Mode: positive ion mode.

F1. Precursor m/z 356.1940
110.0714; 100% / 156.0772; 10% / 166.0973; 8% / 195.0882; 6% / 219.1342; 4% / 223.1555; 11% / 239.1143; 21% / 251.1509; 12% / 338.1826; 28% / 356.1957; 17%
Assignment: Tentatively CC(C)C(NC(=O)C(NC(=O)C(N)Cc1cnc[nH]1)C(C)O)C(=O)O or a related isomer (C15H25N5O5, [M+H]+). Likely class: Carboxylic acids and derivatives. Retention time: 35 s.
Possible structures for C15H25N5O5 [M+H]+ (probability): CC(C)C(NC(=O)C(NC(=O)C(N)Cc1cnc[nH]1)C(C)O)C(=O)O (30%) | other (70%)
Annotated peaks: m/z 110.0714 C5H8N3+ | m/z 156.0772 C6H10N3O2+ | m/z 166.0973 C8H12N3O+ | m/z 195.0882 C8H11N4O2+ | m/z 219.1342 C9H19N2O4+ | m/z 223.1555 C11H19N4O+ | m/z 239.1143 C10H15N4O3+ | m/z 251.1509 C12H19N4O2+ | m/z 338.1826 C15H24N5O4+ (loss of H2O) | m/z 356.1957 C15H26N5O5+ precursor

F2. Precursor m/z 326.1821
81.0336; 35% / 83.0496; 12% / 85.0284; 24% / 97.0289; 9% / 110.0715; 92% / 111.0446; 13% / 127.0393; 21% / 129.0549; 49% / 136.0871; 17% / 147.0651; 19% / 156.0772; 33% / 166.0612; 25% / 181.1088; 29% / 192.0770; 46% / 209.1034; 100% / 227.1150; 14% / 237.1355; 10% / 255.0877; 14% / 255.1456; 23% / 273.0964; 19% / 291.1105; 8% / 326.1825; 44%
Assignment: Tentatively CC(N)C(=O)NC(Cc1cnc[nH]1)C(=O)NC(C(=O)O)C(C)C or a related isomer (C14H23N5O4, [M+H]+). Likely class: Polypeptides. Retention time: 35 s.
Possible structures for C14H23N5O4 [M+H]+ (probability): CC(N)C(=O)NC(Cc1cnc[nH]1)C(=O)NC(C(=O)O)C(C)C (55%) | other (45%)
Annotated peaks: m/z 81.0336 C5H5O+ | m/z 83.0496 C5H7O+ | m/z 85.0284 C4H5O2+ | m/z 97.0289 C5H5O2+ | m/z 110.0715 C5H8N3+ | m/z 111.0446 C6H7O2+ | m/z 127.0393 C6H7O3+ | m/z 129.0549 C6H9O3+ | m/z 136.0871 C7H10N3+ | m/z 147.0651 C6H11O4+ | m/z 156.0772 C6H10N3O2+ | m/z 166.0612 C7H8N3O2+ | m/z 181.1088 C8H13N4O+ | m/z 192.0770 C9H10N3O2+ | m/z 209.1034 C9H13N4O2+ | m/z 227.1150 C9H15N4O3+ (loss of C5H9NO) | m/z 237.1355 C11H17N4O2+ (loss of C3H7NO2) | m/z 255.1456 C11H19N4O3+ (loss of C3H5NO) | m/z 326.1825 C14H24N5O4+ precursor

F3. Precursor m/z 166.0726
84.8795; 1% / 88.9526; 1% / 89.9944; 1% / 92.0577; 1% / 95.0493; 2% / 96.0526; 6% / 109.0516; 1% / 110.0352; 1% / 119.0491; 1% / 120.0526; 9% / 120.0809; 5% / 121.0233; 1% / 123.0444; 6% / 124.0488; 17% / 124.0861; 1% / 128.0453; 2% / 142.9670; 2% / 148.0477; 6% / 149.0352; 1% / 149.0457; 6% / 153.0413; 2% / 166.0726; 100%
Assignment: The ion is C6H8N5O+. Retention time: 37 s.

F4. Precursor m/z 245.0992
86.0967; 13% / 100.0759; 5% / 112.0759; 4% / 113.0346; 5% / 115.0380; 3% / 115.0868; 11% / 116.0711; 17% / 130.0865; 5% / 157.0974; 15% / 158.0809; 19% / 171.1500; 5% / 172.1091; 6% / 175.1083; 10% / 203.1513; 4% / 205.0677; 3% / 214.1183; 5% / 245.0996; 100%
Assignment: Small ions: 115.0868 C5H11N2O+, 113.0346 C4H5N2O2+, 112.0759 C6H10NO+, 100.0759 C5H10NO+, 86.0967 C5H12N+. No confident formula. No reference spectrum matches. Retention time: 38 s.

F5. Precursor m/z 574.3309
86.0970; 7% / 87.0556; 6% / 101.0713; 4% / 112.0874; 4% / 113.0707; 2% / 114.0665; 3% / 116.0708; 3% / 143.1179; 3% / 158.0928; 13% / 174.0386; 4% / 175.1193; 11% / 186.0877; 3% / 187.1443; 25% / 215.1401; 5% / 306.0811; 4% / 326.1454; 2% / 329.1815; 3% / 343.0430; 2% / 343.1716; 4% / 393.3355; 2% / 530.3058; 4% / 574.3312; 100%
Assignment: Small ions: 158.0928 C6H12N3O2+, 143.1179 C7H15N2O+, 116.0708 C5H10NO2+, 114.0665 C4H8N3O+, 113.0707 C5H9N2O+, 101.0713 C4H9N2O+, 87.0556 C3H7N2O+, 86.0970 C5H12N+. No confident formula. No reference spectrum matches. Retention time: 42 s.

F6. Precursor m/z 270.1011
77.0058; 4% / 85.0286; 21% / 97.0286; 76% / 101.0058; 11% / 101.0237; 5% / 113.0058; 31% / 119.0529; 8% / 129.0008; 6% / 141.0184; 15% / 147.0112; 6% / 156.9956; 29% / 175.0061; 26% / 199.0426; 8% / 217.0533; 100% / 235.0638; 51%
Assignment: Likely formula C9H16O6S ([M+NH4]+, ion C9H20NO6S+). Likely class: Organooxygen compounds. Retention time: 67 s.
Possible structures for C9H16O6S [M+NH4]+ (probability): CC(C)SC1OC(C(=O)O)C(O)C(O)C1O (22%) | CCCSC1OC(C(=O)O)C(O)C(O)C1O (in silico) (3%) | other (75%)
Annotated peaks: m/z 77.0058 C2H5OS+ | m/z 85.0286 C4H5O2+ | m/z 97.0286 C5H5O2+ | m/z 101.0058 C4H5OS+ | m/z 101.0237 C4H5O3+ | m/z 113.0058 C5H5OS+ | m/z 119.0529 C5H11OS+ | m/z 129.0008 C5H5O2S+ | m/z 141.0184 C6H5O4+ | m/z 147.0112 C5H7O3S+ | m/z 156.9956 C6H5O3S+ | m/z 175.0061 C6H7O4S+ (loss of C3H13NO2) | m/z 199.0426 C9H11O3S+ (loss of H9NO3) | m/z 217.0533 C9H13O4S+ (loss of 2 H2O + NH3) | m/z 235.0638 C9H15O5S+ (loss of H2O + NH3)

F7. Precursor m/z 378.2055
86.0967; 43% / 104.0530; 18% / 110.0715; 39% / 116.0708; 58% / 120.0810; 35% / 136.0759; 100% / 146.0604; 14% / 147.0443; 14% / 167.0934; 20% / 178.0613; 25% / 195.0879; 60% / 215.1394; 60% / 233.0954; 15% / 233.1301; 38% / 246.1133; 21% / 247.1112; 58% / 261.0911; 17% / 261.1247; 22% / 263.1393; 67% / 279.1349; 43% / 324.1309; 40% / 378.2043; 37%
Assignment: Small ions: 136.0759 C8H10NO+, 120.0810 C8H10N+, 116.0708 C5H10NO2+, 110.0715 C5H8N3+, 86.0967 C5H12N+. No confident formula. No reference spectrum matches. Retention time: 124 s.

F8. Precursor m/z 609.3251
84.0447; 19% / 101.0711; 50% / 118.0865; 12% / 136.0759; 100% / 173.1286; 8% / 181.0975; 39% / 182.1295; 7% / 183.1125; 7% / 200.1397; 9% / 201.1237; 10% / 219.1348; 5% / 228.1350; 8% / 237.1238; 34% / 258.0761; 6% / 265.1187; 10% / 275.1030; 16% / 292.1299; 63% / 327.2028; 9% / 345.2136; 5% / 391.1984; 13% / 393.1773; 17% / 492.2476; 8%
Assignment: Small ions: 173.1286 C8H17N2O2+, 136.0759 C8H10NO+, 118.0865 C5H12NO2+, 101.0711 C4H9N2O+, 84.0447 C4H6NO+. Tentative formulas, best first: C28H45N6O9+ 0.28. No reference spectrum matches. Retention time: 127 s.

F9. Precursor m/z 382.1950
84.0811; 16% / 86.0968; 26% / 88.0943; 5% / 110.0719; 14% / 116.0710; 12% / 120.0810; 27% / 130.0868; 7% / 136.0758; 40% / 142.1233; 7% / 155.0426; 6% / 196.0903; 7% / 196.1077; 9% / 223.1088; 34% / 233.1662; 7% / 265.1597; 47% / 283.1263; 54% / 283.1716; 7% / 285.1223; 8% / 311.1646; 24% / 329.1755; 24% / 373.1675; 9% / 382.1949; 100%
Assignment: Likely formula C16H29N3O6 ([M+Na]+, ion C16H29N3NaO6+). This ion alone may not settle the call. Retention time: 128 s.
Annotated peaks: m/z 84.0811 C5H10N+ | m/z 86.0968 C5H12N+ | m/z 110.0719 C5H8N3+ | m/z 116.0710 C5H10NO2+ | m/z 120.0810 C8H10N+ | m/z 130.0868 C6H12NO2+ | m/z 136.0758 C8H10NO+ | m/z 142.1233 C8H16NO+ | m/z 155.0426 C4H8N2NaO3+ | m/z 196.1077 C9H14N3O2+ | m/z 233.1662 C14H21N2O+ | m/z 283.1263 C11H20N2NaO5+ (loss of C5H9NO) | m/z 382.1949 C16H29N3NaO6+ precursor

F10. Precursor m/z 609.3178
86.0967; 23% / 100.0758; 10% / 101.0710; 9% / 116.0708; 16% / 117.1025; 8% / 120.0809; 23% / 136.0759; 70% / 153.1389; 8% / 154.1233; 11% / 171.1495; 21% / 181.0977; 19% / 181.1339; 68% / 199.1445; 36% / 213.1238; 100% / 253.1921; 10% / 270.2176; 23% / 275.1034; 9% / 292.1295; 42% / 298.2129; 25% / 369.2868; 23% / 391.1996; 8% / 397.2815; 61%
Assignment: Small ions: 171.1495 C9H19N2O+, 154.1233 C9H16NO+, 153.1389 C9H17N2+, 136.0759 C8H10NO+, 120.0809 C8H10N+, 117.1025 C5H13N2O+, 116.0708 C5H10NO2+, 101.0710 C4H9N2O+, 100.0758 C5H10NO+, 86.0967 C5H12N+. No confident formula. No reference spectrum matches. Retention time: 128 s.

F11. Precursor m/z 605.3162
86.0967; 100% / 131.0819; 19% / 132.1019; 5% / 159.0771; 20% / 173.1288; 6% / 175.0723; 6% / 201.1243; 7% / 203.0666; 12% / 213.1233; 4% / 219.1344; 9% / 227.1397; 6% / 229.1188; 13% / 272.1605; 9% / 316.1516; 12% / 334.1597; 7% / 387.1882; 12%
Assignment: Small ions: 173.1288 C8H17N2O2+, 159.0771 C6H11N2O3+, 131.0819 C5H11N2O2+, 86.0967 C5H12N+. No confident formula. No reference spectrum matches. Retention time: 129 s.

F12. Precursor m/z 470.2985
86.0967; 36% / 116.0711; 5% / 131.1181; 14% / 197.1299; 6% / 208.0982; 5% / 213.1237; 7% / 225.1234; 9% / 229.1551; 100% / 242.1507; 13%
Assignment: Ion formula probably C22H40N5O6+. Retention time: 129 s.
Annotated peaks: m/z 86.0967 C5H12N+ | m/z 116.0711 C5H10NO2+ | m/z 131.1181 C6H15N2O+ | m/z 213.1237 C10H17N2O3+ | m/z 225.1234 C11H17N2O3+ | m/z 229.1551 C11H21N2O3+ | m/z 242.1507 C11H20N3O3+

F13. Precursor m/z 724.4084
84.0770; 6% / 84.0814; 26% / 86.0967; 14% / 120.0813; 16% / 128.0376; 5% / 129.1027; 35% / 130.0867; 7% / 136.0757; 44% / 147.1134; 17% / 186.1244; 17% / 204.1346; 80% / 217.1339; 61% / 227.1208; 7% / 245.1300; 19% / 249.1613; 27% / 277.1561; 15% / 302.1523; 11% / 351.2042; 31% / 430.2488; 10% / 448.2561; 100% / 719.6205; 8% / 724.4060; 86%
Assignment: Small ions: 147.1134 C6H15N2O2+, 136.0757 C8H10NO+, 130.0867 C6H12NO2+, 129.1027 C6H13N2O+, 120.0813 C8H10N+, 86.0967 C5H12N+, 84.0814 C5H10N+. No confident formula. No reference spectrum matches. Retention time: 130 s.

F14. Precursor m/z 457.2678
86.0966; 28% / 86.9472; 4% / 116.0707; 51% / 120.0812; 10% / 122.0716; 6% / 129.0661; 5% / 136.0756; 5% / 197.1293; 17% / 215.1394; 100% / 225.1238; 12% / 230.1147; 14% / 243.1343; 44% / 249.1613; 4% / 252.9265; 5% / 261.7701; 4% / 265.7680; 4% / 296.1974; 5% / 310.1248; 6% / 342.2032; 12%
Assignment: Likely formula C21H36N4O7 ([M+H]+, ion C21H37N4O7+). Likely class: Carboxylic acids and derivatives. Retention time: 132 s.
Possible structures for C21H36N4O7 [M+H]+ (probability): CCC(C)C(NC(=O)C(N)CCC(=O)O)C(=O)NC(C(=O)N1CCCC1C(=O)O)C(C)C (in silico) (8%) | CC(C)CC(NC(=O)C(N)CCC(=O)O)C(=O)NC(C(=O)N1CCCC1C(=O)O)C(C)C (in silico) (6%) | other (86%)
Annotated peaks: m/z 86.0966 C5H12N+ | m/z 116.0707 C5H10NO2+ | m/z 120.0812 C8H10N+ | m/z 122.0716 C6H8N3+ | m/z 129.0661 C5H9N2O2+ | m/z 136.0756 C8H10NO+ | m/z 197.1293 C10H17N2O2+ | m/z 215.1394 C10H19N2O3+ | m/z 225.1238 C11H17N2O3+ | m/z 230.1147 C9H16N3O4+ | m/z 243.1343 C11H19N2O4+ | m/z 249.1613 C14H21N2O2+ | m/z 296.1974 C15H26N3O3+ | m/z 342.2032 C16H28N3O5+

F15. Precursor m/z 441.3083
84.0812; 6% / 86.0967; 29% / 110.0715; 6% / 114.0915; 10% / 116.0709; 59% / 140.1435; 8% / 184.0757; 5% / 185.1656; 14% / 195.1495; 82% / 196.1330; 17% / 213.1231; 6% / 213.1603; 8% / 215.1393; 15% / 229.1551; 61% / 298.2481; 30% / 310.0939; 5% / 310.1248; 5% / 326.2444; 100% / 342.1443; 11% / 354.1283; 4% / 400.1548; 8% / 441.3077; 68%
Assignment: Likely formula C22H40N4O5 ([M+H]+, ion C22H41N4O5+). Retention time: 133 s.
Annotated peaks: m/z 84.0812 C5H10N+ | m/z 86.0967 C5H12N+ | m/z 110.0715 C5H8N3+ | m/z 114.0915 C6H12NO+ | m/z 116.0709 C5H10NO2+ | m/z 140.1435 C9H18N+ | m/z 184.0757 C12H10NO+ | m/z 185.1656 C10H21N2O+ | m/z 195.1495 C11H19N2O+ | m/z 196.1330 C11H18NO2+ | m/z 213.1231 C10H17N2O3+ | m/z 213.1603 C11H21N2O2+ | m/z 215.1393 C10H19N2O3+ | m/z 229.1551 C11H21N2O3+ | m/z 298.2481 C16H32N3O2+ | m/z 326.2444 C17H32N3O3+ | m/z 441.3077 C22H41N4O5+ precursor

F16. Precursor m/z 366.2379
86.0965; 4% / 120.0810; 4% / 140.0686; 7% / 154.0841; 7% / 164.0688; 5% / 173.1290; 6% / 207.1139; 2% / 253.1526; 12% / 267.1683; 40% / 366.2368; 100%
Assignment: Likely formula C17H33N3O4 ([M+Na]+, ion C17H33N3NaO4+). Retention time: 135 s.
Annotated peaks: m/z 86.0965 C5H12N+ | m/z 120.0810 C8H10N+ | m/z 140.0686 C5H11NNaO2+ | m/z 154.0841 C6H13NNaO2+ | m/z 164.0688 C7H11NNaO2+ | m/z 173.1290 C8H17N2O2+ | m/z 253.1526 C11H22N2NaO3+ | m/z 267.1683 C12H24N2NaO3+ (loss of C5H9NO) | m/z 366.2368 C17H33N3NaO4+ precursor

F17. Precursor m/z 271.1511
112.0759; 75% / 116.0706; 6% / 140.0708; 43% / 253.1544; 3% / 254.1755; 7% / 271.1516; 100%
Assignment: No confident formula. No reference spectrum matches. Retention time: 136 s.

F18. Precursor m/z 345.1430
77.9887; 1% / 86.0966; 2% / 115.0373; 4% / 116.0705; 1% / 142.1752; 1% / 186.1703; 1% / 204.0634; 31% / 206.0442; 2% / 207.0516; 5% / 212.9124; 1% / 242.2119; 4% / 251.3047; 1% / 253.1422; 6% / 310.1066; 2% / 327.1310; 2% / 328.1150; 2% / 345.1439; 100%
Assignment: Small ions: 86.0966 C5H12N+. Tentative formulas, best first: C16H22N2NaO5+ 0.42. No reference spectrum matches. Retention time: 137 s.

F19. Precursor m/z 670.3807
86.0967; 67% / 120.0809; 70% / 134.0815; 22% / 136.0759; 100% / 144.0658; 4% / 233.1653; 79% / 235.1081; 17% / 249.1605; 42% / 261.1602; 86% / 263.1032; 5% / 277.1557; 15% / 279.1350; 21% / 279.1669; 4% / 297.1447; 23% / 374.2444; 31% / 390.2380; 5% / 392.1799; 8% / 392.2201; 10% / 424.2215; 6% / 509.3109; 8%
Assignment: Small ions: 136.0759 C8H10NO+, 134.0815 C5H12NO3+, 120.0809 C8H10N+, 86.0967 C5H12N+. No confident formula. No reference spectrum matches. Retention time: 166 s.

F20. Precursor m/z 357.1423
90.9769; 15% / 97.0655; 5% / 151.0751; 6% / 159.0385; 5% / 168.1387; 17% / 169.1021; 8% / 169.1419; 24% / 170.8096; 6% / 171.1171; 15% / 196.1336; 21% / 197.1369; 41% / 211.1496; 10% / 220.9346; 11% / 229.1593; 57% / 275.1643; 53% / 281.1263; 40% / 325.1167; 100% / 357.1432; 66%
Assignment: Likely formula C17H22N2O5 ([M+Na]+, ion C17H22N2NaO5+). This ion alone may not settle the call. Retention time: 167 s.
Annotated peaks: m/z 97.0655 C6H9O+ | m/z 151.0751 C9H11O2+ | m/z 159.0385 C3H8N2NaO4+ | m/z 168.1387 C10H18NO+ | m/z 169.1021 C13H13+ | m/z 171.1171 C13H15+ | m/z 196.1336 C11H18NO2+ | m/z 229.1593 C16H21O+ | m/z 281.1263 C15H18N2NaO2+ (loss of C2H4O3) | m/z 325.1167 C16H18N2NaO4+ (loss of CH4O) | m/z 357.1432 C17H22N2NaO5+ precursor

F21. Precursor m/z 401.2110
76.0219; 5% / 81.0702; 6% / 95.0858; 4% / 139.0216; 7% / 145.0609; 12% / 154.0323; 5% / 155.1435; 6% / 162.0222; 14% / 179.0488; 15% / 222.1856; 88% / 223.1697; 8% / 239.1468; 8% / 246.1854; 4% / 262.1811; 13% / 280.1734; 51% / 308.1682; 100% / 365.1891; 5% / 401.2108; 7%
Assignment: Likely formula C19H32N2O5S ([M+H]+, ion C19H33N2O5S+). Likely class: Carboxylic acids and derivatives. Retention time: 231 s.
Annotated peaks: m/z 76.0219 C2H6NS+ | m/z 81.0702 C6H9+ | m/z 95.0858 C7H11+ | m/z 139.0216 C7H7OS+ | m/z 145.0609 C5H9N2O3+ | m/z 154.0323 C7H8NOS+ | m/z 155.1435 C10H19O+ | m/z 162.0222 C5H8NO3S+ | m/z 222.1856 C14H24NO+ | m/z 223.1697 C14H23O2+ | m/z 239.1468 C14H23OS+ | m/z 246.1854 C16H24NO+ | m/z 262.1811 C16H24NO2+ | m/z 280.1734 C16H26NOS+ | m/z 308.1682 C17H26NO2S+ (loss of C2H7NO3) | m/z 365.1891 C19H29N2O3S+ (loss of 2 H2O) | m/z 401.2108 C19H33N2O5S+ precursor

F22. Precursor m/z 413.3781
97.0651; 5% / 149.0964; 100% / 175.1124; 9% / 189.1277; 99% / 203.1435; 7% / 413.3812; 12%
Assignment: Tentatively alpha-Tocopherol, Cc1c(C)c2c(c(C)c1O)CCC(C)(CCCC(C)CCCC(C)CCCC(C)C)O2 or a related isomer (C29H50O2, [M+H-H2O]+). Likely class: Prenol lipids. Retention time: 446 s.
Possible structures (probability): alpha-Tocopherol, Cc1c(C)c2c(c(C)c1O)CCC(C)(CCCC(C)CCCC(C)CCCC(C)C)O2 as [M+H-H2O]+ (62%) | 2,5,7,8-tetramethyl-2-(4,8,12-trimethyltridecyl)chromene, Cc1cc(C)c2c(c1C)OC(C)(CCCC(C)CCCC(C)CCCC(C)C)C=C2 as [M+H]+ (in silico) (4%) | 2-hexadecyl-2,5,7,8-tetramethyl-3,4-dihydrochromen-6-ol, CCCCCCCCCCCCCCCCC1(C)CCc2c(C)c(O)c(C)c(C)c2O1 as [M+H-H2O]+ (3%) | Cc1cc(C)c2c(c1C)OC(C)(CCCC(C)CCCC(C)CCCC(C)C)C(O)C2 as [M+H-H2O]+ (3%) | Cc1c(C)c2c(c(C)c1O)CC(C)(CCCC(C)CCCC(C)CCCC(C)C)OC2 as [M+H-H2O]+ (3%) | other (25%)
Annotated peaks: m/z 97.0651 C6H9O+ | m/z 149.0964 C10H13O+ | m/z 175.1124 C12H15O+ | m/z 189.1277 C13H17O+ | m/z 203.1435 C14H19O+ | m/z 413.3812 C29H49O+ precursor

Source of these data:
Organism: Mus musculus
MS platform: Q Exactive
Preparation in this study: Fecal extracts analysed by untargeted LC-MS/MS on a Q Exactive.
Material: feces
Treatment: BSH active (BSH+)
Medium: high-fat diet
Data set: BSH diet mouse fecal QE
MassIVE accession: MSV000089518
